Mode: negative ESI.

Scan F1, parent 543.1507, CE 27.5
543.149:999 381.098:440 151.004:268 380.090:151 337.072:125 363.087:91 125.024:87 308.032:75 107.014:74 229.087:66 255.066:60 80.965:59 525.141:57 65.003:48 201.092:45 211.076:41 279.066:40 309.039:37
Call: Precursor loses H2O to 525.141, C6H12O6 to 363.087. Fragments with one fitting formula: 125.024 C6H5O3-.

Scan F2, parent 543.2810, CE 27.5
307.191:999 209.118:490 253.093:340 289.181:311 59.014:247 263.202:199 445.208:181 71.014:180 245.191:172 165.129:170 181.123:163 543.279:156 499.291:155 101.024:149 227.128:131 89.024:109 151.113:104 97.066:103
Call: The ion is C27H43O11-. (p = 0.99).
Annotated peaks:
59.014 C2H3O2-
71.014 C3H3O2-
89.024 C3H5O3-
97.066 C6H9O-
101.024 C4H5O3-
151.113 C10H15O-
165.129 C11H17O-
181.123 C11H17O2-
209.118 C12H17O3-
253.093 C9H17O8-
263.202 C17H27O2-
543.279 precursor

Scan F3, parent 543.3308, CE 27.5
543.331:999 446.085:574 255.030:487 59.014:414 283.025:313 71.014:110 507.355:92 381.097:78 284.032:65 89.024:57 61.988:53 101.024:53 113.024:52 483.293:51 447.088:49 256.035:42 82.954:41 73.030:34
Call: Precursor loses HCl to 507.355. Fragments with one fitting formula: 113.024 C5H5O3-, 101.024 C4H5O3-, 89.024 C3H5O3-, 73.030 C3H5O2-, 71.014 C3H3O2-, 59.014 C2H3O2-.

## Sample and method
Source given for the study: Boehmeria nivea
Acquired on: Q Exactive
Data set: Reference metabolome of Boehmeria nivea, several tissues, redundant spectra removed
